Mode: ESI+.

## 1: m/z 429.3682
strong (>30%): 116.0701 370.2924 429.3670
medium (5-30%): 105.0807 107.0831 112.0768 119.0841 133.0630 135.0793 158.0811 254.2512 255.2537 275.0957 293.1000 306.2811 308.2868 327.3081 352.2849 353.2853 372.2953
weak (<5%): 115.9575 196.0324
Precursor loses C3H9N to 370.2924. Small ions: 116.0701 C5H10NO2+. No formula scored well. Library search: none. Retention time: 5.9 min.

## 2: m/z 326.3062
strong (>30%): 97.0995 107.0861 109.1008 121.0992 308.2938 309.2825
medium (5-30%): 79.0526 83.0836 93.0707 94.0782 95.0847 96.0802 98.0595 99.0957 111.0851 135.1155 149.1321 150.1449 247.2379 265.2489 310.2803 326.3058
The ion is C20H40NO2+. Retention time: 7.7 min.

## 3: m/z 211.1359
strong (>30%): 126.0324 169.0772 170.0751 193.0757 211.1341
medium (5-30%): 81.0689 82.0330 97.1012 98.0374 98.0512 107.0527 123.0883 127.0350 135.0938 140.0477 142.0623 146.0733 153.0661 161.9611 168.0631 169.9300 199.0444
No formula scored well. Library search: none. Retention time: 5.5 min.

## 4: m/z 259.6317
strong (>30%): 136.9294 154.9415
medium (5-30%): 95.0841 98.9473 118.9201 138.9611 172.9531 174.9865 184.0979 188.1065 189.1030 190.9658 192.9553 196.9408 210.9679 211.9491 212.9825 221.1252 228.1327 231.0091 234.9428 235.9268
No formula scored well. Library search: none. Retention time: 6.5 min.

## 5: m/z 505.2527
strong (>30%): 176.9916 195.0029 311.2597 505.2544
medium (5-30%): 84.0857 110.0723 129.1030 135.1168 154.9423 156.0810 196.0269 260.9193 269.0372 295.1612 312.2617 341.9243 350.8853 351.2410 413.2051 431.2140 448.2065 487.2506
Likely the lipid LPG 16:1 (C22H43O9P, [M+Na]+). (p = 0.75). Retention time: 6.2 min.
Annotated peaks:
  505.2544 precursor
  431.2140 C19H37NaO7P+ loss of C3H6O2
  413.2051 C19H35NaO6P+ loss of C3H8O3
  195.0029 C3H9NaO6P+
  176.9916 C3H7NaO5P+
  135.1168 C10H15+

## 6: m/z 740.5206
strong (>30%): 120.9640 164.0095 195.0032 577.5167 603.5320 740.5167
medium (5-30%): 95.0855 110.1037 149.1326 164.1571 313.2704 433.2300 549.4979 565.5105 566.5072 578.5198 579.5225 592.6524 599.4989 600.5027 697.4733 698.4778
Best ion formula, uncertain: C39H76NNaO8P+. (p = 0.68). Retention time: 8.7 min.
Annotated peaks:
  740.5167 precursor
  697.4733 C37H71NaO8P+ loss of C2H5N
  603.5320 C37H72NaO4+
  599.4989 C37H68NaO4+
  433.2300 C19H39NaO7P+
  195.0032 C3H9NaO6P+
  149.1326 C11H17+
  95.0855 C7H11+

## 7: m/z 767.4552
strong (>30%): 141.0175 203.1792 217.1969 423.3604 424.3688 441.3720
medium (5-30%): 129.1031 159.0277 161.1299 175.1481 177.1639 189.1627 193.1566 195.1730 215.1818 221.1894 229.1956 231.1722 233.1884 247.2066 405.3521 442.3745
Small ions: 129.1031 C6H13N2O+. No formula scored well. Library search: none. Retention time: 5.5 min.

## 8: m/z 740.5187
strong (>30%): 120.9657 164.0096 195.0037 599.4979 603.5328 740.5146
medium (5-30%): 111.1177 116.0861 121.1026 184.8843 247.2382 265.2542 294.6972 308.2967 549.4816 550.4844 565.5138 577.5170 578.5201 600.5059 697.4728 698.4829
A weak lead: PE 34:1, C39H76NO8P, [M+Na]+. (p = 0.66). Retention time: 8.8 min.
Annotated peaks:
  740.5146 precursor
  697.4728 C37H71NaO8P+ loss of C2H5N
  603.5328 C37H72NaO4+
  600.5059 C33H72NNaO4P+
  599.4979 C37H68NaO4+
  565.5138 C34H70NaO4+
  195.0037 C3H9NaO6P+
  111.1177 C8H15+

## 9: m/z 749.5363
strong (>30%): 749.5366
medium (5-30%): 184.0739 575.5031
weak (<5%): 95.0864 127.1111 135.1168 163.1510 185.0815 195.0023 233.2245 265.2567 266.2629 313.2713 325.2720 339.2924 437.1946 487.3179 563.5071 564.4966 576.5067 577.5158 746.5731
Small ions: 135.1168 C10H15+, 95.0864 C7H11+. No formula scored well. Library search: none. Retention time: 8.6 min.

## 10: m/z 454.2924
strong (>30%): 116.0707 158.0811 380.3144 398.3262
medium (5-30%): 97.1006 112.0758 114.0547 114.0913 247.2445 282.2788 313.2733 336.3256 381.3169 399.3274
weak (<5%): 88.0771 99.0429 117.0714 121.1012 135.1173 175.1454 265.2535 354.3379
A weak lead: LPE 16:0, C21H44NO7P, [M+H]+. A better scan would help confirm this. (p = 0.60). Retention time: 6.4 min.
Annotated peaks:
  313.2733 C19H37O3+
  282.2788 C18H36NO+
  265.2535 C18H33O+
  158.0811 C7H12NO3+
  135.1173 C10H15+
  121.1012 C9H13+
  116.0707 C5H10NO2+
  114.0913 C6H12NO+
  114.0547 C5H8NO2+
  112.0758 C6H10NO+
  97.1006 C7H13+

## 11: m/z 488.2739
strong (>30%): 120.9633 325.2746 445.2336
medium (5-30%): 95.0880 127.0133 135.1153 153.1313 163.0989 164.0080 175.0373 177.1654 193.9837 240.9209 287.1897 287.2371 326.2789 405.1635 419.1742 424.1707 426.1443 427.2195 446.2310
Likely the lipid LPE 17:1 (C22H44NO7P, [M+Na]+). (p = 0.75). Retention time: 6.3 min.
Annotated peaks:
  445.2336 C20H39NaO7P+ loss of C2H5N
  427.2195 C20H37NaO6P+ loss of C2H7NO
  325.2746 C20H37O3+
  287.2371 C20H31O+
  193.9837 C4H5NO6P+
  164.0080 C2H8NNaO4P+
  163.0989 C10H13NO+•

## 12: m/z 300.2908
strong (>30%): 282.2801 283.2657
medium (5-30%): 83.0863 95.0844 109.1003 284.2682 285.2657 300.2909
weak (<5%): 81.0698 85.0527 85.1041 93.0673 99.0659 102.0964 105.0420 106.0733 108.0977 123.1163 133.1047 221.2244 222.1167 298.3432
Tentatively Palmitoylethanolamide, CCCCCCCCCCCCCCCC(=O)NCCO or a related isomer (C18H37NO2, [M+H]+). A better scan would help confirm this. (p = 0.53). Retention time: 7.5 min.
Chance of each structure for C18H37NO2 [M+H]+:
  Palmitoylethanolamide, CCCCCCCCCCCCCCCC(=O)NCCO (0.53)
  other (0.47)
Annotated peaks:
  300.2909 precursor
  282.2801 C18H36NO+ loss of H2O
  109.1003 C8H13+
  95.0844 C7H11+
  83.0863 C6H11+
  81.0698 C6H9+

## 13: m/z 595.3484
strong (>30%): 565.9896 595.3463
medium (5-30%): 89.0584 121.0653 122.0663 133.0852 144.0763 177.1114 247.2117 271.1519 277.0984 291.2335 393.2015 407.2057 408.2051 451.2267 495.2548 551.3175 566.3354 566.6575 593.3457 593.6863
Small ions: 144.0763 C5H10N3O2+, 121.0653 C8H9O+. No formula scored well. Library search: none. Retention time: 6.9 min.

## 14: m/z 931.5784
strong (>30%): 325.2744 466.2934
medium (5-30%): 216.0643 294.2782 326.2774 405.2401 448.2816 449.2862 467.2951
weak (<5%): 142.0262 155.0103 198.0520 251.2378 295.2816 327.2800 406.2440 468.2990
Best ion formula, uncertain: C44H89N2O14P2+. (p = 0.81). Retention time: 6.4 min.
Annotated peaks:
  294.2782 C19H36NO+
  216.0643 C12H10NO3+

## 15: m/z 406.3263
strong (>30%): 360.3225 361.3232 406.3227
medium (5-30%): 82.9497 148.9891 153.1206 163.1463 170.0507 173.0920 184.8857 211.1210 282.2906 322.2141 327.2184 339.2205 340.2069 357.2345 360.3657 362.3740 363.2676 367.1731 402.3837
Best ion formula, uncertain: C23H45NNaO3+. This ion alone may not settle the call. (p = 0.56). Retention time: 8.5 min.
Annotated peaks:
  360.3225 C22H43NNaO+ loss of CH2O2

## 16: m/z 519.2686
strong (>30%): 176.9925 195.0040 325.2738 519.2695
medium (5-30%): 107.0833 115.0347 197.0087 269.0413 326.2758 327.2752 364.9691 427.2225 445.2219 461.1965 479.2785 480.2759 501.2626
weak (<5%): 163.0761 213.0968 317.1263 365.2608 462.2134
Likely formula C23H45O9P ([M+Na]+, ion C23H45NaO9P+). Likely class: Glycerophospholipids. (p = 0.93). Retention time: 6.6 min.
Annotated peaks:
  519.2695 precursor
  479.2785 C23H44O8P+ loss of HNaO
  325.2738 C20H37O3+
  176.9925 C3H7NaO5P+
  163.0761 C10H11O2+

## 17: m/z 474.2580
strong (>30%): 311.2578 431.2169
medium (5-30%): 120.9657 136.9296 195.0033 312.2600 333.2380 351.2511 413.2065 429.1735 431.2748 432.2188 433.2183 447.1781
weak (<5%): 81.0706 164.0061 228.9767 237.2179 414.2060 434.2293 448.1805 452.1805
A weak lead: LPE 16:1, C21H42NO7P, [M+Na]+. (p = 0.50). Retention time: 6.1 min.
Annotated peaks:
  431.2169 C19H37NaO7P+ loss of C2H5N
  413.2065 C19H35NaO6P+ loss of C2H7NO
  351.2511 C19H36NaO4+
  333.2380 C19H34NaO3+
  311.2578 C19H35O3+
  195.0033 C3H9NaO6P+
  81.0706 C6H9+

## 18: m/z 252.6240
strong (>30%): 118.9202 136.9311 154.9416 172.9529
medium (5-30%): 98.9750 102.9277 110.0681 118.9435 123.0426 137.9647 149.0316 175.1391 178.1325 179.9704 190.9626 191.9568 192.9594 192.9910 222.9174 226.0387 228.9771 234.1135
Reads as inorganic or metal-containing ion. A better scan would help confirm this. (p = 0.76). Retention time: 6.3 min.

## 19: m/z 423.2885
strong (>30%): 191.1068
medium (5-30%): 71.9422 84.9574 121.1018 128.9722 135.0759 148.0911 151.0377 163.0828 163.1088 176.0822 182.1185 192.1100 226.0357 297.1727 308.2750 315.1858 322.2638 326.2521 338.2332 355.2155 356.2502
Best ion formula, uncertain: C28H39O3+. (p = 0.57). Retention time: 7.5 min.
Annotated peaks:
  356.2502 C27H32+•
  322.2638 C24H34+•
  191.1068 C12H15O2+
  176.0822 C11H12O2+•
  121.1018 C9H13+

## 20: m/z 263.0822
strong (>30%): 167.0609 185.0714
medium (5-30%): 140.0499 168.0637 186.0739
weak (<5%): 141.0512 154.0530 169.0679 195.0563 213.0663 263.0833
Tentatively furan-2-yl(9H-pyrido[3,4-b]indol-1-yl)methanone, O=C(c1ccco1)c1nccc2c1[nH]c1ccccc12 (C16H10N2O2, [M+H]+). (p = 0.66). Retention time: 5.9 min.
Chance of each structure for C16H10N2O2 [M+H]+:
  furan-2-yl(9H-pyrido[3,4-b]indol-1-yl)methanone, O=C(c1ccco1)c1nccc2c1[nH]c1ccccc12 (0.66)
  furan-2-yl(pyrrolo[1,2-a]quinoxalin-4-yl)methanone, O=C(c1ccco1)c1nc2ccccc2n2cccc12 (0.03)
  other (0.31)
Annotated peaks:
  263.0833 precursor
  167.0609 C11H7N2+ loss of C5H4O2
  140.0499 C10H6N+

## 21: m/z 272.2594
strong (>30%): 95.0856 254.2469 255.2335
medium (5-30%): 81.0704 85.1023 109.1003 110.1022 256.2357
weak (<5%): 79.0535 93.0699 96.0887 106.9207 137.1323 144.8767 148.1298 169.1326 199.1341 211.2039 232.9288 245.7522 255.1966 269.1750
Tentatively Myristoyl Ethanolamide, CCCCCCCCCCCCCC(=O)NCCO or a related isomer (C16H33NO2, [M+H]+). A better scan would help confirm this. (p = 0.60). Retention time: 6.7 min.
Chance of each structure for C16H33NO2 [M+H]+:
  Myristoyl Ethanolamide, CCCCCCCCCCCCCC(=O)NCCO (0.38)
  other (0.62)
Annotated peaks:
  254.2469 C16H32NO+ loss of H2O
  137.1323 C10H17+
  109.1003 C8H13+
  95.0856 C7H11+
  93.0699 C7H9+
  81.0704 C6H9+
  79.0535 C6H7+

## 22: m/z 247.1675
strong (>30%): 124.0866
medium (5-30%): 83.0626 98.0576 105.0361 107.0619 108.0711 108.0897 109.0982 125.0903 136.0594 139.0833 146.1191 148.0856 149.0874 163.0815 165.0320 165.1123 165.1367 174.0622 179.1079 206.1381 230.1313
Best ion formula, uncertain: C12H19N6+. A better scan would help confirm this. (p = 0.85). Retention time: 8.7 min.
Annotated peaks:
  165.1123 C8H13N4+ loss of C4H6N2
  124.0866 C6H10N3+

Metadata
Listed for the study as a whole: Staphylococcus aureus, Staphylococcus haemolyticus, Acinetobacter pittii, Pantoea conspicua
Instrument: maXis
Run details: material: bacterial isolate extract; method: C18 reversed phase, positive mode, maXis Impact; extract: 50% methanol
Project: Metabolome vs Metagenome Project
Tags: Bacteria, ISS
